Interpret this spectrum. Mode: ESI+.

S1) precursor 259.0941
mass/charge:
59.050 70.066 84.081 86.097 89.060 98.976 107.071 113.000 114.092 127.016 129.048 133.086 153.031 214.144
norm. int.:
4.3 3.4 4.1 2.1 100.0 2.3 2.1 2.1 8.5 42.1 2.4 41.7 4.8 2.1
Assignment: Ranked ion formulas (unconfirmed): C8H20O7P+ (score 0.72, explains 58%); C13H16NaO4+ (score 0.11, explains 58%). Top candidate: [M+H]+ of C8H19O7P. If C8H20O7P+: fragment formulas: 153.031 C4H10O4P+, 133.086 C6H13O3+, 127.016 C2H8O4P+, 89.060 C4H9O2+, 59.050 C3H7O+. CE 27.5.

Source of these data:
Source given for the study: Scutellaria barbata
Mass spectrometer: Q Exactive
Dataset: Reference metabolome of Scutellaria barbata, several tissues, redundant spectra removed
